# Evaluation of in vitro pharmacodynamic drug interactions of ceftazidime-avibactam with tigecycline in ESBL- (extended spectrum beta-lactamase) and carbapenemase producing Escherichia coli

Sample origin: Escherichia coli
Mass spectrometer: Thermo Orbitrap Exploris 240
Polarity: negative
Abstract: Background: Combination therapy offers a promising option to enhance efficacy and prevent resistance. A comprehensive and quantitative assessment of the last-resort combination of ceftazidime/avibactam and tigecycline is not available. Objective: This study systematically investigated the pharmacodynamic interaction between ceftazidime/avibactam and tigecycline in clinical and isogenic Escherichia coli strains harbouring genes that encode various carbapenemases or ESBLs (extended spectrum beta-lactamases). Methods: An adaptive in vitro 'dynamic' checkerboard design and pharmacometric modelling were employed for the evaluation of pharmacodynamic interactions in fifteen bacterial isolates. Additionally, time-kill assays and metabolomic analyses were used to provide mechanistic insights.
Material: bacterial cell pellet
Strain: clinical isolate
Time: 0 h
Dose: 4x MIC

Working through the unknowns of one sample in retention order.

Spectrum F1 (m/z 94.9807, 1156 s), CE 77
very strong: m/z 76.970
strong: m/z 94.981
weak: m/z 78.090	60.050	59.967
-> The ion is CH3O3S-. A better scan would help confirm this.
Peaks:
  m/z 94.981 CH3O3S- precursor
  m/z 76.970 CHO2S-
Structure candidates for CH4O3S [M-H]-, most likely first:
  C=S(=O)(O)O (0.07)
  Methanesulfonic acid, CS(=O)(=O)O (0.06)
  hydroxymethanesulfinic acid, O=S(O)CO (0.03)
  other (0.84)

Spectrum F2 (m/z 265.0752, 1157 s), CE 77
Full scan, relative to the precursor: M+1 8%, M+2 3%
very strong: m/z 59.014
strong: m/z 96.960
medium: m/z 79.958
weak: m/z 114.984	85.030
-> Best ion formula, uncertain: C10H17O6S-. A better scan would help confirm this.
Peaks:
  m/z 96.960 HO4S-
  m/z 85.030 C4H5O2-
  m/z 59.014 C2H3O2-

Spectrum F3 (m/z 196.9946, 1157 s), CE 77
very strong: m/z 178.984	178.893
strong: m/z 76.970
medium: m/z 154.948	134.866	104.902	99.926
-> Likely inorganic or metal-containing ion. The spectrum may be mixed.
